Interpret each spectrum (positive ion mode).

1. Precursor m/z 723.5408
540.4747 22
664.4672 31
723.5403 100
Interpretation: A weak lead: SM 34:2;O2, C39H77N2O6P, [M+Na]+. (p = 0.55). Retention time: 318 s.
Peak assignments: 540.4747 C34H63NNaO2+ | 664.4672 C36H68NNaO6P+ | 723.5403 C39H77N2NaO6P+ precursor

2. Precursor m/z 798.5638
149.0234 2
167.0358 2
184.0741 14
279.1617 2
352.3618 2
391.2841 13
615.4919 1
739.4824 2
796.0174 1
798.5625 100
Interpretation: Likely the lipid PC 36:4;O (C44H80NO9P, [M+H]+). (p = 0.74). Retention time: 332 s.
Peak assignments: 149.0234 C8H5O3+ | 184.0741 C5H15NO4P+ | 391.2841 C24H39O4+ | 615.4919 C39H68O3P+ | 798.5625 C44H81NO9P+ precursor

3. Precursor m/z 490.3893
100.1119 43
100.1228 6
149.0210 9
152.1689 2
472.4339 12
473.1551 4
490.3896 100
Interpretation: Best ion formula, uncertain: C30H52NO4+. (p = 0.50). Retention time: 308 s.
Peak assignments: 100.1119 C6H14N+ | 490.3896 C30H52NO4+ precursor

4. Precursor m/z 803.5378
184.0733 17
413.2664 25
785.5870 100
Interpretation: Best ion formula, uncertain: C46H77NO8P+. What was isolated is the M+1 isotope of that ion. Retention time: 304 s.

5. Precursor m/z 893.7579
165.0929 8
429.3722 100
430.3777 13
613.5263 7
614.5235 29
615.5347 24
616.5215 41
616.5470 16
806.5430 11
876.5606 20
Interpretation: Best ion formula, uncertain: C58H101O6+. (p = 0.67). Retention time: 335 s.
Peak assignments: 429.3722 C29H49O2+ | 615.5347 C40H71O4+ | 616.5215 C43H68O2+• | 616.5470 C40H72O4+•

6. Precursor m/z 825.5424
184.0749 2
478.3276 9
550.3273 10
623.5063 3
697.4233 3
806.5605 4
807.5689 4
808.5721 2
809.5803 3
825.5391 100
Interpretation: A weak lead: PC 36:7;O2, C44H74NO10P, [M+NH4]+. This scan alone may not settle the call. (p = 0.69). Retention time: 369 s.
Peak assignments: 184.0749 C12H10NO+ | 478.3276 C24H49NO6P+ | 825.5391 C44H78N2O10P+ precursor

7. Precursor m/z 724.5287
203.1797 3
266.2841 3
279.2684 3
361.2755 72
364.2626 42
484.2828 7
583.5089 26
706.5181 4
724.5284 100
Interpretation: A weak lead: PE O-36:5, C41H74NO7P, [M+H]+. (p = 0.59). Retention time: 401 s.
Peak assignments: 203.1797 C15H23+ | 266.2841 C18H36N+ | 279.2684 C19H35O+ | 361.2755 C23H37O3+ | 484.2828 C25H43NO6P+ | 583.5089 C39H67O3+ | 706.5181 C41H73NO6P+ | 724.5284 C41H75NO7P+ precursor

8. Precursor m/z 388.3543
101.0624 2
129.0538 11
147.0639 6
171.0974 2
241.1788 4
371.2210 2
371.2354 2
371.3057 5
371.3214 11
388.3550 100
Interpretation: Best ion formula, uncertain: C24H47NNaO+. This ion alone may not settle the call. Retention time: 328 s.

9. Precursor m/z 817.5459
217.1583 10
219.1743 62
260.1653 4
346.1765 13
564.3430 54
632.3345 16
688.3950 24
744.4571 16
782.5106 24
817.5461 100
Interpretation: Likely formula C48H69N3O7 ([M+NH4]+, ion C48H73N4O7+). (p = 0.74). Retention time: 324 s.
Peak assignments: 217.1583 C15H21O+ | 219.1743 C15H23O+ | 260.1653 C16H22NO2+ | 346.1765 C18H24N3O4+ | 564.3430 C33H46N3O5+ | 632.3345 C36H46N3O7+ | 688.3950 C40H54N3O7+ | 744.4571 C44H62N3O7+ | 782.5106 C48H68N3O6+ | 817.5461 C48H73N4O7+ precursor
Candidates for C48H69N3O7 [M+NH4]+, with the chance of each: CC(C)(C)c1cc(Cn2c(=O)n(Cc3cc(C(C)(C)C)c(O)c(C(C)(C)C)c3)c(=O)n(C(O)c3cc(C(C)(C)C)c(O)c(C(C)(C)C)c3)c2=O)cc(C(C)(C)C)c1O (in silico) 0.12 | CC(C)(C)c1cc(Cn2c(=O)n(Cc3cc(C(C)(C)C)c(O)c(C(C)(C)C)c3)c(=O)n(Cc3cc(C(C)(C)C)c(O)c(C(C)(C)CO)c3)c2=O)cc(C(C)(C)C)c1O (in silico) 0.04 | other 0.84

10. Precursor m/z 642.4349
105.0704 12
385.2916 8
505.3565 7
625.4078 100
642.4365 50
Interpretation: Best ion formula, uncertain: C38H60NO7+. (p = 0.51). Retention time: 304 s.
Peak assignments: 105.0704 C8H9+ | 625.4078 C38H57O7+ | 642.4365 C38H60NO7+ precursor
Candidates for C38H56O7 [M+NH4]+, with the chance of each: CCCCCCCCCCCCCCCC(=O)OCC(O)C1OC(c2ccc(C)cc2)OC2COC(c3ccc(C)cc3)OC21 (in silico) 0.10 | other 0.90

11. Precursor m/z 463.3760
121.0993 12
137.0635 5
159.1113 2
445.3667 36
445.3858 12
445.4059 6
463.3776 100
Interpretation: Best ion formula, uncertain: C29H51O4+. This scan alone may not settle the call. (p = 0.80). Retention time: 305 s.
Peak assignments: 445.3667 C29H49O3+ | 463.3776 C29H51O4+ precursor
Candidates for C29H50O4 [M+H]+, with the chance of each: Alpha-Tocospiro A, CC(=O)C1(O)C(C)=C(C)C(=O)C12CCC(C)(CCCC(C)CCCC(C)CCCC(C)C)O2 0.12 | CC(=O)C12OC(C)(CCCC(C)CCCC(C)CCCC(C)C)CCC1(O)C(=O)C(C)=C2C 0.06 | CC1=C(C)C(=O)C2(CCC(C)(CCCC(C)CCCC(C)CCCC(C)C)O2)C(C)(O)C1=O 0.03 | other 0.79

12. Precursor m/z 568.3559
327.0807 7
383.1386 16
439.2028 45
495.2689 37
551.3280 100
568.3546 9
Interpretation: Likely formula C34H47O4P ([M+NH4]+, ion C34H51NO4P+). (p = 0.90). Retention time: 343 s.
Peak assignments: 327.0807 C18H16O4P+ | 439.2028 C26H32O4P+ | 495.2689 C30H40O4P+ | 551.3280 C34H48O4P+ | 568.3546 C34H51NO4P+ precursor
Candidates for C34H47O4P [M+NH4]+, with the chance of each: bis(2,4-ditert-butylphenyl) phenyl phosphate, CC(C)(C)c1ccc(OP(=O)(Oc2ccccc2)Oc2ccc(C(C)(C)C)cc2C(C)(C)C)c(C(C)(C)C)c1 0.22 | CC(C)(C)c1ccc(OP(=O)(Oc2ccc(C(C)(C)C)cc2)Oc2ccc(C(C)(C)C)cc2C(C)(C)C)cc1 (in silico) 0.12 | other 0.66

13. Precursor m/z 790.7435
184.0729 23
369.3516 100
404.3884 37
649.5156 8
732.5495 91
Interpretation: Best ion formula, uncertain: C54H96NO2+. (p = 0.58). Retention time: 367 s.
Peak assignments: 369.3516 C27H45+ | 404.3884 C27H50NO+

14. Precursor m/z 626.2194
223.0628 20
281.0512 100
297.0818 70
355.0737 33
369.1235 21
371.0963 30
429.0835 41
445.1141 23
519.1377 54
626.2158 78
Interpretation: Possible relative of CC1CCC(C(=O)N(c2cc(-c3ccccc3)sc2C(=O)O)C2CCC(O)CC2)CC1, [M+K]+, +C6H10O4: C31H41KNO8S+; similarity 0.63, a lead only. Retention time: 366 s.

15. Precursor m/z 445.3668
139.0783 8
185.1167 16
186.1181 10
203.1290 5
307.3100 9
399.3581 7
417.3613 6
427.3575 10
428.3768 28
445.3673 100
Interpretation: Best ion formula, uncertain: C29H49O3+. Retention time: 335 s.

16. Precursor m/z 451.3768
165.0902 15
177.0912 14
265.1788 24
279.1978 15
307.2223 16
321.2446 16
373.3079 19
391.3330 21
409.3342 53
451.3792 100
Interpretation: Best ion formula, uncertain: C28H51O4+. (p = 0.52). Retention time: 338 s.
Peak assignments: 165.0902 C10H13O2+ | 177.0912 C11H13O2+ | 265.1788 C16H25O3+ | 279.1978 C17H27O3+ | 321.2446 C20H33O3+ | 409.3342 C25H45O4+ | 451.3792 C28H51O4+ precursor

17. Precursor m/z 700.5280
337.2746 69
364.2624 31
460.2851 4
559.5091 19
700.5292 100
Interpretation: A weak lead: PE O-34:3, C39H74NO7P, [M+H]+. (p = 0.58). Retention time: 406 s.
Peak assignments: 337.2746 C21H37O3+ | 460.2851 C23H43NO6P+ | 559.5091 C37H67O3+ | 700.5292 C39H75NO7P+ precursor

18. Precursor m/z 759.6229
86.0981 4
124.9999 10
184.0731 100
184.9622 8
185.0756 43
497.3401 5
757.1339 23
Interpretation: A weak lead: SM 37:3;O2, C42H81N2O6P, [M+NH4]+. What was isolated is the M+1 isotope of that ion. (p = 0.51). Retention time: 381 s.

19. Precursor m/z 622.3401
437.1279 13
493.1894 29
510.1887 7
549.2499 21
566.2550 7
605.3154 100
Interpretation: Likely Bis (2,4-di-tert-butylphenyl) pentaerythritol diphosphite, CC(C)(C)c1ccc(OP2OCC3(CO2)COP(Oc2ccc(C(C)(C)C)cc2C(C)(C)C)OC3)c(C(C)(C)C)c1 (C33H50O6P2, [M+NH4]+). (p = 0.70). Retention time: 314 s.
Peak assignments: 437.1279 C21H27O6P2+ | 493.1894 C25H35O6P2+ | 605.3154 C33H51O6P2+
Candidates for C33H50O6P2 [M+NH4]+, with the chance of each: Bis (2,4-di-tert-butylphenyl) pentaerythritol diphosphite, CC(C)(C)c1ccc(OP2OCC3(CO2)COP(Oc2ccc(C(C)(C)C)cc2C(C)(C)C)OC3)c(C(C)(C)C)c1 0.70 | other 0.30

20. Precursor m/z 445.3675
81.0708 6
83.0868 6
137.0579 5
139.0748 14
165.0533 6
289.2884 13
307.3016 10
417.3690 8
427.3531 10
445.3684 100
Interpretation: Best ion formula, uncertain: C29H49O3+. This scan alone may not settle the call. Retention time: 307 s.

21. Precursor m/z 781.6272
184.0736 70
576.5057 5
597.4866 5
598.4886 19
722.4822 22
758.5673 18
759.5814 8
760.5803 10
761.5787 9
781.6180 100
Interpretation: Lipid SM 40:4;O2 (C45H85N2O6P, [M+H]+); chains and positions are not fixed. Retention time: 377 s.

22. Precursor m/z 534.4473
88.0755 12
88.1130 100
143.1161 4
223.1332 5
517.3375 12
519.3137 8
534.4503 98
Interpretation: Small ions: 88.1130 C5H14N+, 88.0755 C4H10NO+. Formula candidates: C33H60NO4+ (48% of fragment height). Retention time: 335 s.

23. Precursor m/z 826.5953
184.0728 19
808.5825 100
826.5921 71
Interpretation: Likely formula C46H84NO9P ([M+H]+, ion C46H85NO9P+). (p = 0.84). Retention time: 319 s.
Peak assignments: 184.0728 C5H15NO4P+ | 808.5825 C46H83NO8P+ | 826.5921 C46H85NO9P+ precursor

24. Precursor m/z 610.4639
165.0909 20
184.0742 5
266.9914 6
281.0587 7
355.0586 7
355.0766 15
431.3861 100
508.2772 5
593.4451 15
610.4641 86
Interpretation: Composition C35H64NO7+; not identified further. This scan alone may not settle the call. Retention time: 303 s.

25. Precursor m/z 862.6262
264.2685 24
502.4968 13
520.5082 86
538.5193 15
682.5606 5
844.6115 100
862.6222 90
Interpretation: A weak lead: Hex2Cer 34:1;O2, C46H87NO13, [M+H]+. (p = 0.67). Retention time: 357 s.
Peak assignments: 264.2685 C18H34N+ | 502.4968 C34H64NO+ | 520.5082 C34H66NO2+ | 538.5193 C34H68NO3+ | 682.5606 C40H76NO7+ | 844.6115 C46H86NO12+ | 862.6222 C46H88NO13+ precursor

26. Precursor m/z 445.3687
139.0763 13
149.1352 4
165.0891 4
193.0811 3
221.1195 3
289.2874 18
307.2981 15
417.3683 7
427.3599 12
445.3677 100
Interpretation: Composition C29H49O3+; not identified further. This scan alone may not settle the call. Retention time: 409 s.

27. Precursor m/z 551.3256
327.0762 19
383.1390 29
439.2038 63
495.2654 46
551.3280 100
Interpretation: Tentatively bis(2,4-ditert-butylphenyl) phenyl phosphate, CC(C)(C)c1ccc(OP(=O)(Oc2ccccc2)Oc2ccc(C(C)(C)C)cc2C(C)(C)C)c(C(C)(C)C)c1 (C34H47O4P, [M+H]+). Class: Organic phosphoric acids and derivatives. (p = 0.55). Retention time: 343 s.
Peak assignments: 383.1390 C22H24O4P+ | 439.2038 C26H32O4P+ | 495.2654 C30H40O4P+ | 551.3280 C34H48O4P+ precursor
Candidates for C34H47O4P [M+H]+, with the chance of each: bis(2,4-ditert-butylphenyl) phenyl phosphate, CC(C)(C)c1ccc(OP(=O)(Oc2ccccc2)Oc2ccc(C(C)(C)C)cc2C(C)(C)C)c(C(C)(C)C)c1 0.55 | other 0.45

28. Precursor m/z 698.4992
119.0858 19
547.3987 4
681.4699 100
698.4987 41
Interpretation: Best ion formula, uncertain: C42H68NO7+. (p = 0.58). Retention time: 371 s.
Peak assignments: 119.0858 C9H11+ | 547.3987 C33H55O6+ | 681.4699 C42H65O7+ | 698.4987 C42H68NO7+ precursor
Candidates for C42H64O7 [M+NH4]+, with the chance of each: CCCCCCCCCCCCCCCCCC(=O)OCC(O)C1OC(c2ccc(C)c(C)c2)OC2COC(c3ccc(C)c(C)c3)OC21 0.14 | other 0.86

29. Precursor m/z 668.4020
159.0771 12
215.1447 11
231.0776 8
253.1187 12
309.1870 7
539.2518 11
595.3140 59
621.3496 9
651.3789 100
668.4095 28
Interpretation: Neutral losses: NH3 to 651.3789. Formula candidates: C41H54N3O5+ (91% of fragment height). Retention time: 326 s.

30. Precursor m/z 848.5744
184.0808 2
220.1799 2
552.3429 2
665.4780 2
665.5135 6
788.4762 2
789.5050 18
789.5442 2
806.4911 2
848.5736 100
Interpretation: Best ion formula, uncertain: C46H84NNaO9P+. Class: Glycerophospholipids. (p = 0.75). Retention time: 340 s.
Peak assignments: 184.0808 C5H14NO6+ | 789.5050 C43H75NaO9P+ | 848.5736 C46H84NNaO9P+ precursor

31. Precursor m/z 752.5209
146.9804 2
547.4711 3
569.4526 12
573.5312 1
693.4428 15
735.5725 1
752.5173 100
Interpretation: Composition C40H76NNaO8P+; not identified further. Retention time: 339 s.

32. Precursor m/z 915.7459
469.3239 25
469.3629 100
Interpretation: Best ion formula, uncertain: C58H100NaO6+. This scan alone may not settle the call. (p = 0.73). Retention time: 335 s.
Peak assignments: 469.3629 C29H50NaO3+

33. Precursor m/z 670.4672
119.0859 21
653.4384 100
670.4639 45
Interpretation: Likely formula C40H60O7 ([M+NH4]+, ion C40H64NO7+). (p = 0.79). Retention time: 326 s.
Peak assignments: 119.0859 C9H11+ | 653.4384 C40H61O7+ | 670.4639 C40H64NO7+ precursor
Candidates for C40H60O7 [M+NH4]+, with the chance of each: CCCCCCCCCCCCCCCCCC(=O)OCC(O)C1OC(c2ccc(C)cc2)OC2COC(c3ccc(C)cc3)OC21 0.30 | CCCCCCCCCCCCCCCCCC(=O)OCC(O)C1OC(c2ccc(C)c(C)c2)OC2COC(c3ccccc3)OC21 (in silico) 0.03 | CCCCCCCCCCCCCCCC(=O)OCC(O)C1OC(c2ccc(CC)cc2)OC2COC(c3ccc(CC)cc3)OC21 (in silico) 0.03 | other 0.64

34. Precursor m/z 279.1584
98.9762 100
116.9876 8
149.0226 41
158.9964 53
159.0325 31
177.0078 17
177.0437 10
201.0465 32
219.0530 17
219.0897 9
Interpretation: Probably not a sample metabolite as such: calcium adduct ion, CaC10H27N2O4+. (p = 0.73). Retention time: 305 s.

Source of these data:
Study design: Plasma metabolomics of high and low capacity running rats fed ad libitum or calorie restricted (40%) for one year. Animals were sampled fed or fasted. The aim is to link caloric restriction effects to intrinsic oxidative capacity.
Run type: pooled QC
Method: reversed phase LC-QTOF
Data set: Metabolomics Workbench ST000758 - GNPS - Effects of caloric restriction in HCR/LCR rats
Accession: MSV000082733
